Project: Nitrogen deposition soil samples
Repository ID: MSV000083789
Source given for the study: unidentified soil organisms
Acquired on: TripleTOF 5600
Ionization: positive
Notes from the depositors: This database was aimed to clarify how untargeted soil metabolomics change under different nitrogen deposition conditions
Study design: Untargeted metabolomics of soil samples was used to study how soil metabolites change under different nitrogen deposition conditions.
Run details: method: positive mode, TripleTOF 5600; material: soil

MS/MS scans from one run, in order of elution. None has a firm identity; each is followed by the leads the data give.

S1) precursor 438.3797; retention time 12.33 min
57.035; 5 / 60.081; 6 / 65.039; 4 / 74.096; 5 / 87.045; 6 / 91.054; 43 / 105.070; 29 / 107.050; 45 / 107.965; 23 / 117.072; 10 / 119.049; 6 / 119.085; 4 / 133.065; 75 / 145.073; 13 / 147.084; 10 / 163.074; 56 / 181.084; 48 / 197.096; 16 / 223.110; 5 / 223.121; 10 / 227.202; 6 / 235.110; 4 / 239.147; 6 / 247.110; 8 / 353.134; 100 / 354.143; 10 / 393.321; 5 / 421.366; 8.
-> Low-mass fragments fit 105.070 C8H9+, 87.045 C4H7O2+, 60.081 C3H10N+. No formula scored well. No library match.

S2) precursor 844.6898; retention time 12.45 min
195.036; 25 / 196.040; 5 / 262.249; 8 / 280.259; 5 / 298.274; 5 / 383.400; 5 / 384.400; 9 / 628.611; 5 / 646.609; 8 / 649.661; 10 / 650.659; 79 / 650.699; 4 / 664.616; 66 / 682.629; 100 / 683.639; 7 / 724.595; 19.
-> Ion C48H94NO10+, likely [M+H]+ of C48H93NO10; structure open. Class: Sphingolipids.
Peak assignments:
  298.274 = C18H36NO2+
  649.661 = C47H85+ (loss of CH9NO10)
  650.659 = C46H84N+ (loss of C2H10O10)
  683.639 = C46H83O3+ (loss of C2H11NO7)
  724.595 = C39H82NO10+ (loss of C9H12)

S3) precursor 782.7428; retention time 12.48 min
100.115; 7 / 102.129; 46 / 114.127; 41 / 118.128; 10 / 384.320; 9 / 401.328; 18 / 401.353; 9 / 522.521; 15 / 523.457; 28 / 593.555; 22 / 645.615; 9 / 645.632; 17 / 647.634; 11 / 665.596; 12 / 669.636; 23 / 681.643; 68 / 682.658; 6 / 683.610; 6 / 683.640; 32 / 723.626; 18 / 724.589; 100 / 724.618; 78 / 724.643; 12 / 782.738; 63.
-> Low-mass fragments fit 114.127 C7H16N+, 102.129 C6H16N+. No formula scored well. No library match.

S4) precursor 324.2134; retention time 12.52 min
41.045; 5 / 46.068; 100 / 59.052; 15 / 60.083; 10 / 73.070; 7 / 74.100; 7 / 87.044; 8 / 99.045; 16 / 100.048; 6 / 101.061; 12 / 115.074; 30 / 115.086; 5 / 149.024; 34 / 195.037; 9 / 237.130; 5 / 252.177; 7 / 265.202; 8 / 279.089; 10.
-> Low-mass fragments fit 101.061 C5H9O2+, 87.044 C4H7O2+. No formula scored well. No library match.

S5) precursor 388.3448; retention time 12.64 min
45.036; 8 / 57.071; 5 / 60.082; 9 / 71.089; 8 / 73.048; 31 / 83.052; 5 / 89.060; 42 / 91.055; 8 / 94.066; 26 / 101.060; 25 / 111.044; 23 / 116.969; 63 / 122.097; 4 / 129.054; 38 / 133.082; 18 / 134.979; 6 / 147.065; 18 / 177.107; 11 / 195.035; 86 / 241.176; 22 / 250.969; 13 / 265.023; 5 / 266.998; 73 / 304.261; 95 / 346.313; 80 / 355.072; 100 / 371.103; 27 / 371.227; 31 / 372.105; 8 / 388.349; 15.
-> Low-mass fragments fit 94.066 C6H8N+, 91.055 C7H7+, 89.060 C4H9O2+, 57.071 C4H9+. Commonly read as 89.060 (polyethylene glycol unit), though other structures fit. No formula scored well. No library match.

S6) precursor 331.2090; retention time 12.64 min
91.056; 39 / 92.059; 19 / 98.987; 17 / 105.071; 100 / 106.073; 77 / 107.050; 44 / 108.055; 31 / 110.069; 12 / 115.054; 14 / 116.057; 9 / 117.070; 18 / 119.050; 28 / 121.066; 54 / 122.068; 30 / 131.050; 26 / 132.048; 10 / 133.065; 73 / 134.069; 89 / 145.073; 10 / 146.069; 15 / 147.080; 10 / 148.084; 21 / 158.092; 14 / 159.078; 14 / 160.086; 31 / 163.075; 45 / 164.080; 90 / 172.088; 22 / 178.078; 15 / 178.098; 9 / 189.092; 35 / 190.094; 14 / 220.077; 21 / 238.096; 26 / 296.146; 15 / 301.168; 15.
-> Low-mass fragments fit 117.070 C9H9+, 105.071 C8H9+. No formula scored well. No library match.

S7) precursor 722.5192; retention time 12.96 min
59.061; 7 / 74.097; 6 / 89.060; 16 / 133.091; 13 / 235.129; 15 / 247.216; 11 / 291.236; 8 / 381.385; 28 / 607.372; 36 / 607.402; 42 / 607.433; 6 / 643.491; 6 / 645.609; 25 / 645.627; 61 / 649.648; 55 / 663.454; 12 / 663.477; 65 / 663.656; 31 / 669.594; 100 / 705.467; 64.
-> Low-mass fragments fit 89.060 C4H9O2+, 74.097 C4H12N+, 59.061 C2H7N2+. Commonly read as 89.060 (polyethylene glycol unit), though other structures fit. No formula scored well. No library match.

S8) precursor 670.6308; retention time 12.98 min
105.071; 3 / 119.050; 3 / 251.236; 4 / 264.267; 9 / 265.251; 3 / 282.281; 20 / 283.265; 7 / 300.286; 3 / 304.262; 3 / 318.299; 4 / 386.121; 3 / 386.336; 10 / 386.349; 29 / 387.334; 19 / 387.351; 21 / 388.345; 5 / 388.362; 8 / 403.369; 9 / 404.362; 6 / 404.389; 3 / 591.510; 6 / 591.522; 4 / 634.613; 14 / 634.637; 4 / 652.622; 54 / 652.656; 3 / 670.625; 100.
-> Precursor loses H2O to 652.622, 2 H2O to 634.613. Low-mass fragments fit 105.071 C8H9+. No formula scored well. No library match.

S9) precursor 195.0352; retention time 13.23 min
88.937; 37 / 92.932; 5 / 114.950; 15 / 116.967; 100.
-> Reads as inorganic or metal-containing ion.

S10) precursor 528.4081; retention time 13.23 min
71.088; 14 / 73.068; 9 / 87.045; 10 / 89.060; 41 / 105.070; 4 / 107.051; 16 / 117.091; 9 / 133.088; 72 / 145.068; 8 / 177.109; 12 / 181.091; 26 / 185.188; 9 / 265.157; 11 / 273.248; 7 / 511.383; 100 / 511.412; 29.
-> Best ion formula, uncertain: C26H58NO9+. This scan alone may not settle the call.
Peak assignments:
  87.045 = C4H7O2+
  89.060 = C4H9O2+
  105.070 = C8H9+
  117.091 = C6H13O2+
  511.383 = C26H55O9+ (loss of NH3)

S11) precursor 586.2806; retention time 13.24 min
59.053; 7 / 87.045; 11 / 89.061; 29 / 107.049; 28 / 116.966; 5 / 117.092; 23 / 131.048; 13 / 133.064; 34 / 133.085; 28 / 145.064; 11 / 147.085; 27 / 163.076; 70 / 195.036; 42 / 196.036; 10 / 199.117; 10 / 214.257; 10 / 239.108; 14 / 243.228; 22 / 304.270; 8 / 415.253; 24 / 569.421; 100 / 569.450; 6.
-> Best ion formula, uncertain: C35H40NO7+.
Peak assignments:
  87.045 = C4H7O2+
  107.049 = C7H7O+
  117.092 = C6H13O2+
  131.048 = C9H7O+
  145.064 = C10H9O+
  163.076 = C10H11O2+
  239.108 = C16H15O2+

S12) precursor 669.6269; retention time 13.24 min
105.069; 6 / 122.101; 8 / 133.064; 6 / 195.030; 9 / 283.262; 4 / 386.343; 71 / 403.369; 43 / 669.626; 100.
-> [M+H]+ of C44H80N2O2; a weak lead is CCCCCCCCCCCCCCCCCC(=O)NCc1cccc(CNC(=O)CCCCCCCCCCCCCCCCC)c1 or something close to it.
Peak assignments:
  105.069 = C8H9+
  133.064 = C9H9O+
  283.262 = C18H35O2+
  386.343 = C26H44NO+
  403.369 = C26H47N2O+
  669.626 = precursor
Candidates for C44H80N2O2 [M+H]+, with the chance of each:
  CCCCCCCCCCCCCCCCCC(=O)NCc1cccc(CNC(=O)CCCCCCCCCCCCCCCCC)c1, p=57%
  other, p=43%

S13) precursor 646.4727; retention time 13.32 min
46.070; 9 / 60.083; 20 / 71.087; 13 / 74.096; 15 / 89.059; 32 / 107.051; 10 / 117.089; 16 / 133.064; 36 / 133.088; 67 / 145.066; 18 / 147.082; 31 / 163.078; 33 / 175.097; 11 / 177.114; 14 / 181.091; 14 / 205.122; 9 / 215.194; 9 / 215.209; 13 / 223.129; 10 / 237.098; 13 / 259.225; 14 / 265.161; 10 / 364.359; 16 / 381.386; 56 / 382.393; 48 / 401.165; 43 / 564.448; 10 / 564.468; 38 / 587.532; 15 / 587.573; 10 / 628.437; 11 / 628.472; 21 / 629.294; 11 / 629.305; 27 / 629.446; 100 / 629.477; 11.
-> Precursor loses NH3 to 629.446. Low-mass fragments fit 89.059 C4H9O2+, 74.096 C4H12N+. Commonly read as 89.059 (polyethylene glycol unit), though other structures fit. No formula scored well. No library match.

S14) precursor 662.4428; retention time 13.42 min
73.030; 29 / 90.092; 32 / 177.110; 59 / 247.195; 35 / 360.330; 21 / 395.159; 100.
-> Low-mass fragments fit 90.092 C4H12NO+, 73.030 C3H5O2+. No formula scored well. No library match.

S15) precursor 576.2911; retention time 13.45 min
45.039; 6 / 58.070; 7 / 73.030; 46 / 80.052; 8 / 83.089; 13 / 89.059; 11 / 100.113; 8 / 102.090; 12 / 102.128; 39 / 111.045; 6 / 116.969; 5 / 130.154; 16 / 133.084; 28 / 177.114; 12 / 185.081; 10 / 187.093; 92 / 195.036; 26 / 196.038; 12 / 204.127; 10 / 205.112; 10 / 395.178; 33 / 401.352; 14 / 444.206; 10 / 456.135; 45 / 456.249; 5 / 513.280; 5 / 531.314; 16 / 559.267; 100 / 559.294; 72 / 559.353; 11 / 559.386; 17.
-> Precursor loses NH3 to 559.267. Low-mass fragments fit 111.045 C6H7O2+, 102.128 C6H16N+, 100.113 C6H14N+, 89.059 C4H9O2+, 73.030 C3H5O2+. No formula scored well. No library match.

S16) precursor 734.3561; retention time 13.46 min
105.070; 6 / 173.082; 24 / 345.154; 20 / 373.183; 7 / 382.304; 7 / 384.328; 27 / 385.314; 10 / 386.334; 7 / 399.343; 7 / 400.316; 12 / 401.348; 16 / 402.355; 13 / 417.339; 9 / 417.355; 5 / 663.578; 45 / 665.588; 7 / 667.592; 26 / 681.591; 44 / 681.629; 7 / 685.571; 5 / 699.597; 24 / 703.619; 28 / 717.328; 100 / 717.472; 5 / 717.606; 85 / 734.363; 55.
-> Best ion formula, uncertain: C42H48N5O7+.
